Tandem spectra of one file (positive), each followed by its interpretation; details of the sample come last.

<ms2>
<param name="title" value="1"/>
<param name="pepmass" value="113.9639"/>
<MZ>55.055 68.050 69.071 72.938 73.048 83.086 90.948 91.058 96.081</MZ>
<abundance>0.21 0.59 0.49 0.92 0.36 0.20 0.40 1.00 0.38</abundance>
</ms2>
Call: Likely iron adduct ion: FeC2H4NO+. This scan alone may not settle the call. Estimated probability 0.88. Elutes at 5.4 min.

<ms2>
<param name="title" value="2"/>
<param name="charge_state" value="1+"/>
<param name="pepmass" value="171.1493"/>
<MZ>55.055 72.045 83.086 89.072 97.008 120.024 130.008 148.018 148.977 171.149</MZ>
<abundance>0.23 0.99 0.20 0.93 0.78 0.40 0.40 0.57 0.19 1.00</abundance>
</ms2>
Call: Ion C9H19N2O+, likely [M+H]+ of C9H18N2O; structure open. Elutes at 5.4 min.

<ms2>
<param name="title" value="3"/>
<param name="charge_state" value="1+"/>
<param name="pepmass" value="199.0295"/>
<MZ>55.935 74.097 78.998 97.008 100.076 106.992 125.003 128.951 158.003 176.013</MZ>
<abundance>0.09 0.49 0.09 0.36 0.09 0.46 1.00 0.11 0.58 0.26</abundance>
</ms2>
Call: Not annotated. Elutes at 5.4 min.

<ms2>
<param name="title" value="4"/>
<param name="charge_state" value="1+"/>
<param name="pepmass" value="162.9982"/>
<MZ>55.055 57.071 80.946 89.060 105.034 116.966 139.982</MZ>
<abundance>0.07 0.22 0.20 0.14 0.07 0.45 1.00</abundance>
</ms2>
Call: Likely inorganic or metal-containing ion. Estimated probability 0.80. Elutes at 5.4 min.

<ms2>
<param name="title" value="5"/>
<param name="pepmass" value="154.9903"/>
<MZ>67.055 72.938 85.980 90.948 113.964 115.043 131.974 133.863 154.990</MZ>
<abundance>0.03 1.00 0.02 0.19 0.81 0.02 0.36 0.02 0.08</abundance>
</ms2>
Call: Likely inorganic or metal-containing ion. Estimated probability 0.80. Elutes at 5.4 min.

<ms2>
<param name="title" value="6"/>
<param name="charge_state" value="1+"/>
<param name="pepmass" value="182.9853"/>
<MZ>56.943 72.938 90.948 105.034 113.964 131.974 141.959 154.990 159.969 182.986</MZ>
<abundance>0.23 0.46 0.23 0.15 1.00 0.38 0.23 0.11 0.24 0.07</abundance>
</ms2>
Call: Likely inorganic or metal-containing ion. Estimated probability 0.80. Elutes at 5.4 min.

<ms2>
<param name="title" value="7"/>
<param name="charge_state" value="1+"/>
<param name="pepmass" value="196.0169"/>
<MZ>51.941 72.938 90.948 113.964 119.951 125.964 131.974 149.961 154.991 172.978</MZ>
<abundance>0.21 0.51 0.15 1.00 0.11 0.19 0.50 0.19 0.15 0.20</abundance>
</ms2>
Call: Likely inorganic or metal-containing ion. Estimated probability 0.80. Elutes at 5.5 min.

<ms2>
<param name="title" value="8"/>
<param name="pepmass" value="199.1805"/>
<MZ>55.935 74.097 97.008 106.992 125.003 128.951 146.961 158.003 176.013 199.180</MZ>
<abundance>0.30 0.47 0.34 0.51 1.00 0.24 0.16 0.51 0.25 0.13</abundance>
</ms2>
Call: Tentative composition C11H23N2O+. This scan alone may not settle the call. Much of the strong signal is not assigned to this ion. Elutes at 5.5 min.

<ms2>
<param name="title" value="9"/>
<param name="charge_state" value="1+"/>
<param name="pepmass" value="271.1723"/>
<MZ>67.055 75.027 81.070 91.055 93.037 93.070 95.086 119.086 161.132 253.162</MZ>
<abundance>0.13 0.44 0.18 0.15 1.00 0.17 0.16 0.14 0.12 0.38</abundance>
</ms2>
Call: Unknown. Elutes at 5.5 min.

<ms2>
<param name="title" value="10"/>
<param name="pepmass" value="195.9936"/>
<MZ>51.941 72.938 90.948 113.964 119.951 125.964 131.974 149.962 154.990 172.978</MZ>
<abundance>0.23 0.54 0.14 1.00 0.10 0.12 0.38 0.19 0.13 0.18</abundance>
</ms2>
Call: Likely inorganic or metal-containing ion. Estimated probability 0.80. Elutes at 5.5 min.

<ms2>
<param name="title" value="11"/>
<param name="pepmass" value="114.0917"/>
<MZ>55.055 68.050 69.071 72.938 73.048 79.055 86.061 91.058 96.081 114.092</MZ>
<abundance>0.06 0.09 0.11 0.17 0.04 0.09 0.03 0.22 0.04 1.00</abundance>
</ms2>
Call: Ion C6H12NO+, likely [M+H]+ of C6H11NO; structure open. Elutes at 5.5 min.

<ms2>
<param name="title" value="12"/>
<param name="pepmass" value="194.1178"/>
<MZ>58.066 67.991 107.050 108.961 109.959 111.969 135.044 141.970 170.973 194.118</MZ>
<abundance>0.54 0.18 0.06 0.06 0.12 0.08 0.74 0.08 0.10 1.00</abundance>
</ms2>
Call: Composition C11H16NO2+; not identified further. This scan alone may not settle the call. Estimated probability 0.93. Elutes at 5.5 min.
Peak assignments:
  58.066 C3H8N+
  107.050 C7H7O+ loss of C4H9NO
  135.044 C8H7O2+ loss of C3H9N
  194.118 C11H16NO2+ (precursor)

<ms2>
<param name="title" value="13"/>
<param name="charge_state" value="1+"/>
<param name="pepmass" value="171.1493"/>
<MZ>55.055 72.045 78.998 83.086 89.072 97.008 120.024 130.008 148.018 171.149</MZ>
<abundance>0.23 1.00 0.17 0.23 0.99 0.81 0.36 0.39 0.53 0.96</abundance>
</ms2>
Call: Ion C9H19N2O+, likely [M+H]+ of C9H18N2O; structure open. Elutes at 5.5 min.

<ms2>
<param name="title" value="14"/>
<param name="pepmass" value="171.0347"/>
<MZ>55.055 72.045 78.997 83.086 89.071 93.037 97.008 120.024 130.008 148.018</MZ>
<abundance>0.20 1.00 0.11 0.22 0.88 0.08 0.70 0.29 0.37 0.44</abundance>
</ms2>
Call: Unknown. Elutes at 5.5 min.

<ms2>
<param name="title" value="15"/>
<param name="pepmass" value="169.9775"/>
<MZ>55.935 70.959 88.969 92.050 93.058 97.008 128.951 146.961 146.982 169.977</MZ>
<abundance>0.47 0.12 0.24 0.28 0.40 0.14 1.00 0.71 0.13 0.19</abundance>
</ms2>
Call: Likely inorganic or metal-containing ion. Estimated probability 0.80. Elutes at 5.5 min.

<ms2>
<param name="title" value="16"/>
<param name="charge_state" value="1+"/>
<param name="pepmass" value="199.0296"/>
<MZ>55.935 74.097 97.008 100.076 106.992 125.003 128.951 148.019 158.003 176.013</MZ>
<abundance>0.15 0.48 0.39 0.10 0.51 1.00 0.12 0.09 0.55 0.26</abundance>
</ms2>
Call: No confident match or formula. Elutes at 5.5 min.

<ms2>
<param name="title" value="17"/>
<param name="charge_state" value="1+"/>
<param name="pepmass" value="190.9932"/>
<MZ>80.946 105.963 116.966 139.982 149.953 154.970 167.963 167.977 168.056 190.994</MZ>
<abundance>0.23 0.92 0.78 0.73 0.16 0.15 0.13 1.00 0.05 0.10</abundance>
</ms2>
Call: Likely inorganic or metal-containing ion. Estimated probability 0.80. Elutes at 5.5 min.

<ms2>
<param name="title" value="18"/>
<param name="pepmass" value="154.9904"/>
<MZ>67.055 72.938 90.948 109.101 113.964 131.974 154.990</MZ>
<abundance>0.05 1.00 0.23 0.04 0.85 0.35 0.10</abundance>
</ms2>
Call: Likely inorganic or metal-containing ion. Estimated probability 0.80. Elutes at 5.5 min.

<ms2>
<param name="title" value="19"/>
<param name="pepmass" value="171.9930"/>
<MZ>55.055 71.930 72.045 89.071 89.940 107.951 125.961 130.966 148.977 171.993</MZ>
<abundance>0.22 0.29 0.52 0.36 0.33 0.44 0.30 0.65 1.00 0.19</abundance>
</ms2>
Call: Likely inorganic or metal-containing ion. Estimated probability 0.80. Elutes at 5.5 min.

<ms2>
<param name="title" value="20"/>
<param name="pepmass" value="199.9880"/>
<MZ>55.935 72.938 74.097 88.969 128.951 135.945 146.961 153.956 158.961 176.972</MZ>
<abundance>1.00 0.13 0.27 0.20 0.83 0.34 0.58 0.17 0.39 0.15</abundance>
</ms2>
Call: Likely inorganic or metal-containing ion. Estimated probability 0.80. Elutes at 5.6 min.

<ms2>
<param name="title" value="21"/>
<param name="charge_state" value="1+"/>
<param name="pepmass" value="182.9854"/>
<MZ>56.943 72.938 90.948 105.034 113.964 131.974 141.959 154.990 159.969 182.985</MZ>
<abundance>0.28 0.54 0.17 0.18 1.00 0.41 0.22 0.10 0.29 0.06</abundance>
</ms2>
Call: Likely inorganic or metal-containing ion. Estimated probability 0.80. Elutes at 5.6 min.

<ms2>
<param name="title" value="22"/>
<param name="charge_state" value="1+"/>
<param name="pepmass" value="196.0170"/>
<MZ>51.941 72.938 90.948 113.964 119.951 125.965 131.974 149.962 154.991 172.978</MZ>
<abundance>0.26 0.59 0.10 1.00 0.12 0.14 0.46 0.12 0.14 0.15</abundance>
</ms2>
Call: Likely inorganic or metal-containing ion. Estimated probability 0.80. Elutes at 5.6 min.

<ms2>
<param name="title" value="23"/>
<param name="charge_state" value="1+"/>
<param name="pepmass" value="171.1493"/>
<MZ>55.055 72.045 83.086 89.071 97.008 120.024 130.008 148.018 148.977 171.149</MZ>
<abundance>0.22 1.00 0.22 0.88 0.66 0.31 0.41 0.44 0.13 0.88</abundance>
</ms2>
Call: Ion C9H19N2O+, likely [M+H]+ of C9H18N2O; structure open. Estimated probability 0.78. Elutes at 5.6 min.
Chance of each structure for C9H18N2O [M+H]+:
  3-Cyclohexyl-1,1-dimethylurea, CN(C)C(=O)NC1CCCCC1 (0.43)
  something else (0.57)
Peak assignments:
  55.055 C4H7+
  72.045 C3H6NO+ loss of C6H13N
  83.086 C6H11+ loss of C3H8N2O
  89.071 C3H9N2O+ loss of C6H10
  171.149 C9H19N2O+ (precursor)

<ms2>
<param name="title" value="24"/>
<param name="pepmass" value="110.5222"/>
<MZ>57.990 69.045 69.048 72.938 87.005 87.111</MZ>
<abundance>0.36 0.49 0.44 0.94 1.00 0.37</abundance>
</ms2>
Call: Likely inorganic or metal-containing ion. This scan alone may not settle the call. Estimated probability 0.78. Elutes at 5.6 min.

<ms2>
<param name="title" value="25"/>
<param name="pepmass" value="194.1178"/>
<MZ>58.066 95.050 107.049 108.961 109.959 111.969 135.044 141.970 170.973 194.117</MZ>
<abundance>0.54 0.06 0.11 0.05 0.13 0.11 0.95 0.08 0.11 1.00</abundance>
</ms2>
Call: Tentatively (4-carboxyphenyl)methyl-trimethylazanium, C[N+](C)(C)Cc1ccc(C(=O)O)cc1 (C11H16NO2, [M]+). Estimated probability 0.56. Elutes at 5.6 min.
Chance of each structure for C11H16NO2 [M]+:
  (4-carboxyphenyl)methyl-trimethylazanium, C[N+](C)(C)Cc1ccc(C(=O)O)cc1 (0.56)
  (3-carboxyphenyl)methyl-trimethylazanium, C[N+](C)(C)Cc1cccc(C(=O)O)c1 (0.06)
  something else (0.38)
Peak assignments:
  58.066 C3H8N+
  95.050 C6H7O+ loss of C5H9NO
  107.049 C7H7O+ loss of C4H9NO
  135.044 C8H7O2+ loss of C3H9N
  194.117 C11H16NO2+ (precursor)

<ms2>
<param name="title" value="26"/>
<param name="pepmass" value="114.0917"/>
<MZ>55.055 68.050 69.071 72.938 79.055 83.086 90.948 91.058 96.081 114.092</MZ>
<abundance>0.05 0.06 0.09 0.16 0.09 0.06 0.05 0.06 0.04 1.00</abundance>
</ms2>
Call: Ion C6H12NO+, likely [M+H]+ of C6H11NO; structure open. Estimated probability 0.73. Elutes at 5.6 min.
Chance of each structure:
  Caprolactam, OC1=NCCCCC1 as [M+H]+ (0.36)
  Leucine, CC(C)CC(N)C(=O)O as [M+H-H2O]+ (0.05)
  Aminocaproic acid, NCCCCCC(=O)O as [M+H-H2O]+ (0.04)
  something else (0.55)
Peak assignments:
  55.055 C4H7+ loss of C2H5NO
  68.050 C4H6N+ loss of C2H6O
  69.071 C5H9+ loss of CH3NO
  79.055 C6H7+ loss of H2O + NH3
  96.081 C6H10N+ loss of H2O
  114.092 C6H12NO+ (precursor)

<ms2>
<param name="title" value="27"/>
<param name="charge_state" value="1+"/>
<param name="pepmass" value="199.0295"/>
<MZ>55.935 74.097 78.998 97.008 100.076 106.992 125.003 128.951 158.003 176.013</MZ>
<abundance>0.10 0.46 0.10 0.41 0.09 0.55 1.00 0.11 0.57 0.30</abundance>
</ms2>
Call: No annotation. Elutes at 5.6 min.

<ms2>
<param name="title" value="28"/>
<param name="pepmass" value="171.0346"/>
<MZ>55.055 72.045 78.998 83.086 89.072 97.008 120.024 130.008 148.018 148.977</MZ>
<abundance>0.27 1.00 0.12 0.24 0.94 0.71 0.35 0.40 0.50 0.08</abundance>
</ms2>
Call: Unknown. Elutes at 5.6 min.

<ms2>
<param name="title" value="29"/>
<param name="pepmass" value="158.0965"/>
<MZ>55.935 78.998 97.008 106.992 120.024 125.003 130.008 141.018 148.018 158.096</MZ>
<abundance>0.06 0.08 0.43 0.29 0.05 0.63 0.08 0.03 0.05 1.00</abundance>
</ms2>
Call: Tentative composition C11H12N+. Possibly formed in the source. Much of the strong signal is not assigned to this ion. Elutes at 5.6 min.

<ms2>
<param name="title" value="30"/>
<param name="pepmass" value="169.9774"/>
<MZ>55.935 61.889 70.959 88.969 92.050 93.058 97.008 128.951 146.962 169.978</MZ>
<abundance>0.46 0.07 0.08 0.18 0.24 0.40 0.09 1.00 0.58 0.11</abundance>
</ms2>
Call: Likely inorganic or metal-containing ion. Estimated probability 0.80. Elutes at 5.6 min.

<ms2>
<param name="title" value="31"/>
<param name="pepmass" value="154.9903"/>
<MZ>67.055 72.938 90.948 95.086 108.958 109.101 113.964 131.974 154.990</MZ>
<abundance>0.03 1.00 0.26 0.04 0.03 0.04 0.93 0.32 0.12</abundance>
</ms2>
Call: Likely inorganic or metal-containing ion. Estimated probability 0.80. Elutes at 5.6 min.

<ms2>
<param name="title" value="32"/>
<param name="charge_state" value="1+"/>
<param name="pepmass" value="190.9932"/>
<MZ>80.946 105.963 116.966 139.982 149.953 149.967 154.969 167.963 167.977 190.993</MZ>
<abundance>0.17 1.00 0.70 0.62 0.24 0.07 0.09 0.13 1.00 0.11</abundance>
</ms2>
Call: Likely inorganic or metal-containing ion. Estimated probability 0.80. Elutes at 5.6 min.

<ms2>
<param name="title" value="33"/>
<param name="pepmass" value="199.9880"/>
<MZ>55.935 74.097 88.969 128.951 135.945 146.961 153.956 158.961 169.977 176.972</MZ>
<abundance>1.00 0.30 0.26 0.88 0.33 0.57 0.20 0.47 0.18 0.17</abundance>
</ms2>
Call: Likely inorganic or metal-containing ion. Estimated probability 0.80. Elutes at 5.6 min.

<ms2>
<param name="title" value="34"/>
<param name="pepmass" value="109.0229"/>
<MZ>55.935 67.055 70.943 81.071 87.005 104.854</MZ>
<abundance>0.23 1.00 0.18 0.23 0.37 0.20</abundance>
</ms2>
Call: Unassigned. Elutes at 5.7 min.

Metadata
MS platform: Q Exactive
Method: C18 positive, Q Exactive Plus
Run type: blank
Data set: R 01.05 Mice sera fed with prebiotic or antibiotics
